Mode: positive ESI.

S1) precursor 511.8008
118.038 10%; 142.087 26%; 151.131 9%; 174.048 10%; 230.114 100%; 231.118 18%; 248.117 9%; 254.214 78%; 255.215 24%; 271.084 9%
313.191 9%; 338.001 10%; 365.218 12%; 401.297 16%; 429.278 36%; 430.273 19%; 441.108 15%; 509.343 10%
No confident match or formula. tR 3.3 min.

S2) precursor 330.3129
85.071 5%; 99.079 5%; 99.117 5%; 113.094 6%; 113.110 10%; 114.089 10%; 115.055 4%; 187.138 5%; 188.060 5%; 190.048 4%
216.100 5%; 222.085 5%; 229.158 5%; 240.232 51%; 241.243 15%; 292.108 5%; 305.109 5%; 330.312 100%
Formula candidates: C18H40N3O2+ (31% of fragment height). Fragments with one fitting formula: 115.055 C9H7+, 99.117 C7H15+. tR 3.2 min.

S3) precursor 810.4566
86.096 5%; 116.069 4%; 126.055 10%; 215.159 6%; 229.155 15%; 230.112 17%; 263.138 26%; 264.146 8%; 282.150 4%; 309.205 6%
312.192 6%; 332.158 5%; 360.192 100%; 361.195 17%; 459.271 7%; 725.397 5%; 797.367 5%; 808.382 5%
Fragments with one fitting formula: 126.055 C6H8NO2+, 86.096 C5H12N+. tR 3.0 min.

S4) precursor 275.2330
84.044 3% "C4H6NO+"; 85.076 3% "C4H9N2+"; 86.060 13% "C4H8NO+"; 98.059 5% "C5H8NO+"; 102.055 15% "C4H8NO2+"; 116.068 9%; 144.065 2% "C6H10NO3+"; 145.099 6%; 146.081 37% "C6H12NO3+"; 147.082 4%
161.073 2%; 162.077 32%; 163.107 30% "C6H15N2O3+"; 230.116 3%; 251.104 2%; 258.204 12% "C14H28NO3+ (loss of NH3)"; 259.206 3%; 275.233 100% "C14H31N2O3+ precursor"
Ion C14H31N2O3+, likely [M+H]+ of C14H30N2O3; structure open. (p = 0.75). tR 3.0 min.

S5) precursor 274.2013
84.043 16%; 85.075 13%; 86.059 29% "C4H8NO+"; 98.062 11%; 102.055 89% "C4H8NO2+"; 116.071 30% "C5H10NO2+"; 118.050 22% "C4H8NO3+"; 128.071 14% "C6H10NO2+"; 129.069 9% "C10H9+"; 145.096 30%
146.081 100% "C6H12NO3+"; 162.076 59% "C6H12NO4+"; 163.108 34%; 164.114 12%; 231.148 8%; 257.216 8%; 258.208 21%; 274.203 46% "C14H28NO4+ precursor"
Ion C14H28NO4+, likely [M+H]+ of C14H27NO4; structure open. Likely class: Carboxylic acids and derivatives. (p = 0.82). tR 2.9 min.

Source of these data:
Study organism: Homo sapiens
MS platform: maXis
Sample metadata: strain: Finegoldia magna SY01; extract: SPE, 100% methanol elution; method: C18 reverse phase, positive ESI, maXis Impact HD; setting: anaerobic; medium: tryptic soy broth; material: culture supernatant
Title: HMP cultures full set
